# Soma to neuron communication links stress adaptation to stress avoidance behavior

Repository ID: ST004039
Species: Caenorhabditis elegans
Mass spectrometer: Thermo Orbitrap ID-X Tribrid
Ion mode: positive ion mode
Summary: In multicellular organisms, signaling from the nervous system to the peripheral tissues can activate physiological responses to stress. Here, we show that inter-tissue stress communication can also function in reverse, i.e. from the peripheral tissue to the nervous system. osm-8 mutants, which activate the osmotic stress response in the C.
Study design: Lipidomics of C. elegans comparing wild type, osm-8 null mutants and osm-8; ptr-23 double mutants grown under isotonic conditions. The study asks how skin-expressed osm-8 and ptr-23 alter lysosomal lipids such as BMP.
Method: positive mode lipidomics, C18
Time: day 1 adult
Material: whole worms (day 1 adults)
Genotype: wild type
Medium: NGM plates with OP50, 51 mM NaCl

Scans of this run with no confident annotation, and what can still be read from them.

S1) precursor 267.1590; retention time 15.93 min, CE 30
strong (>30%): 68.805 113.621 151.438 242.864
Tentative composition C15H23O4+. A better scan would help confirm this. Much of the strong signal is not assigned to this ion.

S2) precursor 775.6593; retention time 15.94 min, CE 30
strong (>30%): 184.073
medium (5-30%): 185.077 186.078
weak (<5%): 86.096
Probably SM 39:1;O2, C44H89N2O6P, as [M+H]+. The selected precursor is its M+2 isotope peak.

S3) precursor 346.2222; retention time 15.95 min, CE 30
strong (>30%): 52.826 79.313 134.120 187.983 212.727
Tentative composition C17H32NO6+. A better scan would help confirm this. Much of the strong signal is not assigned to this ion.

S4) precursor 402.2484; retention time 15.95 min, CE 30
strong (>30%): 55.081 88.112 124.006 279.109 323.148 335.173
Tentative composition C20H36NO7+. Another ion of the same compound would help confirm this. Much of the strong signal is not assigned to this ion.

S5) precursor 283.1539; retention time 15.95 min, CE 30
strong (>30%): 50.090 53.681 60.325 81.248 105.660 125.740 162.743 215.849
Tentative composition C15H23O5+. A better scan would help confirm this. Much of the strong signal is not assigned to this ion.

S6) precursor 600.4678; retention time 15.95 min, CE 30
strong (>30%): 89.060 [C4H9O2+] 103.865 126.954 133.086 [C6H13O3+] 177.112 [C8H17O4+] 419.225
Likely Polidocanol, CCCCCCCCCCCCOCCOCCOCCOCCOCCOCCOCCOCCOCCO or a close isomer (C30H62O10, [M+NH4]+).
Ranked candidates for C30H62O10 [M+NH4]+: 0.78 Polidocanol, CCCCCCCCCCCCOCCOCCOCCOCCOCCOCCOCCOCCOCCO; 0.22 something else

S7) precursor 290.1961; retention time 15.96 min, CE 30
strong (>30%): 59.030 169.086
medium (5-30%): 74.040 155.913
Tentative composition C14H28NO5+. A better scan would help confirm this. Much of the strong signal is not assigned to this ion. The spectrum may be mixed.

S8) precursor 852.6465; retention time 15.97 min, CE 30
strong (>30%): 184.073 [C5H15NO4P+]
Tentative composition C49H91NO8P+.

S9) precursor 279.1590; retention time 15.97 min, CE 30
strong (>30%): 149.023 [C8H5O3+]
medium (5-30%): 57.681 78.194 124.064 161.856
Ion formula C16H23O4+; adduct and structure open. Class: Benzene and substituted derivatives.
Ranked candidates for C16H22O4 [M+H]+: 0.26 Dibutyl phthalate, CCCCOC(=O)c1ccccc1C(=O)OCCCC; 0.05 Octyl hydrogen phthalate, CCCCCCCCOC(=O)c1ccccc1C(=O)O; 0.05 Diisobutyl phthalate, CC(C)COC(=O)c1ccccc1C(=O)OCC(C)C; 0.64 something else

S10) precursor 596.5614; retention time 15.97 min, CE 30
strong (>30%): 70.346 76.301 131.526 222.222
Tentative composition C37H74NO4+. A better scan would help confirm this. Much of the strong signal is not assigned to this ion.

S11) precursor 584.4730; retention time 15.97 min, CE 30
strong (>30%): 89.060 [C4H9O2+] 133.086 [C6H13O3+] 200.325
medium (5-30%): 72.827
Tentatively CCCCCCCCCCCCCCOCCOCCOCCOCCOCCOCCOCCOCCO or a related isomer (C30H62O9, [M+NH4]+). A better scan would help confirm this.
Ranked candidates for C30H62O9 [M+NH4]+: 0.55 CCCCCCCCCCCCCCOCCOCCOCCOCCOCCOCCOCCOCCO; 0.45 something else

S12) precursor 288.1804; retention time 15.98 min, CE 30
strong (>30%): 88.075 [C4H10NO+] 106.086 [C4H12NO2+]
medium (5-30%): 53.243 148.277
Ion formula C14H26NO5+; adduct and structure open. The spectrum may be mixed.

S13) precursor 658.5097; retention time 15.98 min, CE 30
strong (>30%): 89.060 [C4H9O2+] 133.086 [C6H13O3+]
medium (5-30%): 96.106 99.998 177.113 [C8H17O4+] 217.244
Ion C33H72NO11+, likely [M+NH4]+ of C33H68O11; structure open.
Ranked candidates for C33H68O11 [M+NH4]+: 0.22 C13-Alcohol-10-ethoxylate, CCCCCCCCCCCCCOCCOCCOCCOCCOCCOCCOCCOCCOCCOCCO; 0.78 something else

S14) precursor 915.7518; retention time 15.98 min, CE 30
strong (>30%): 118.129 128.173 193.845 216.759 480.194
Tentative composition C52H104N2O8P+. A better scan would help confirm this. Much of the strong signal is not assigned to this ion.

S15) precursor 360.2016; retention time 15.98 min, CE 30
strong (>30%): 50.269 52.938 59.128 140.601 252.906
Tentative composition C17H30NO7+. Another ion of the same compound would help confirm this. Much of the strong signal is not assigned to this ion. The spectrum may be mixed.

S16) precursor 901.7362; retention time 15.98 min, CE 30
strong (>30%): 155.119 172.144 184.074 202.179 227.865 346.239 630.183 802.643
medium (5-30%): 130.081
Tentative composition C51H102N2O8P+.

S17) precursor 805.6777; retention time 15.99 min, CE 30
strong (>30%): 184.073 [C5H15NO4P+]
weak (<5%): 185.076
Tentative composition C45H94N2O7P+.

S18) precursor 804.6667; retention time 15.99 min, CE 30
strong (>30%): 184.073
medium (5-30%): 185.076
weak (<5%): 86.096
Tentative composition C45H92N2O7P+. The selected precursor is its M+1 isotope peak. The spectrum may be mixed.

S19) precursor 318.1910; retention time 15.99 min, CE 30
strong (>30%): 56.046 97.065 [C6H9O+] 98.982 99.044 [C5H7O2+] 113.060 [C6H9O2+] 115.075 [C6H11O2+] 137.096 [C9H13O+] 157.085 [C8H13O3+] 239.297
Tentative composition C15H28NO6+.

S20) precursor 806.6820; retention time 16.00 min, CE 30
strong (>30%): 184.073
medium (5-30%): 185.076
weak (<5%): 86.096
Probably SM 40:0;O3, C45H93N2O7P, as [M+H]+. The selected precursor is its M+1 isotope peak.

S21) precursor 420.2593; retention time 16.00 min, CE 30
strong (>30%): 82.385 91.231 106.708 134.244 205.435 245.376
Tentative composition C20H38NO8+. A better scan would help confirm this. Much of the strong signal is not assigned to this ion.

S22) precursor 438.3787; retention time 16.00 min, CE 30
strong (>30%): 89.059 118.150 133.086 142.016 239.149 [C10H23O6+] 323.296
Ion C23H52NO6+, likely [M+NH4]+ of C23H48O6; structure open. Class: Organooxygen compounds.
Ranked candidates for C23H48O6 [M+NH4]+: 0.15 2-[2-[2-[2-(2-tridecoxyethoxy)ethoxy]ethoxy]ethoxy]ethanol, CCCCCCCCCCCCCOCCOCCOCCOCCOCCO; 0.05 CCCCCCCCCCCC(C)OCCOCCOCCOCCOCCO (in silico); 0.80 something else

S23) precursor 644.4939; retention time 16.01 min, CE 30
strong (>30%): 68.984 75.041 89.060 [C4H9O2+] 133.086 [C6H13O3+] 242.095 323.014
Tentative composition C32H70NO11+.
Ranked candidates for C32H66O11 [M+NH4]+: 0.43 CCCCCCCCCCCCOCCOCCOCCOCCOCCOCCOCCOCCOCCOCCO; 0.57 something else

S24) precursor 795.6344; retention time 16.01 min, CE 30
strong (>30%): 612.569 736.561 [C41H80NNaO6P+ loss of C3H9N]
medium (5-30%): 86.096 [C5H12N+] 146.982 [C2H5NaO4P+] 613.571 737.565 795.635 [C44H89N2NaO6P+ precursor]
weak (<5%): 572.576
Ion C44H89N2NaO6P+, likely [M+Na]+ of C44H89N2O6P; structure open.

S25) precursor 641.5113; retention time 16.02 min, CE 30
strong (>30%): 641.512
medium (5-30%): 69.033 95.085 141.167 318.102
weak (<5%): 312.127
Ion formula C39H70NaO5+; adduct and structure open. Another ion of the same compound would help confirm this.

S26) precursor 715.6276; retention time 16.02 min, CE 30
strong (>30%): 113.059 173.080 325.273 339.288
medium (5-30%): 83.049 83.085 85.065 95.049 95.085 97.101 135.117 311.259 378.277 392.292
Tentative composition C42H84NO7+. The selected precursor is its M+1 isotope peak.

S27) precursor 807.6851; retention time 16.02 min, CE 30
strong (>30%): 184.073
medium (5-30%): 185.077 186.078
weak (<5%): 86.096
Tentative composition C45H94N2O7P+. The selected precursor is its M+2 isotope peak.

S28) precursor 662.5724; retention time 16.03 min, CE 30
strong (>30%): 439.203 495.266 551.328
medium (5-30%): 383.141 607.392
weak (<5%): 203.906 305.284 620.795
Ion formula C41H76NO5+; adduct and structure open. Much of the strong signal is not assigned to this ion.

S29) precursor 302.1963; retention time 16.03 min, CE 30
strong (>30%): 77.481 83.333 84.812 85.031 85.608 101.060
Tentative composition C15H28NO5+. A better scan would help confirm this. Much of the strong signal is not assigned to this ion.
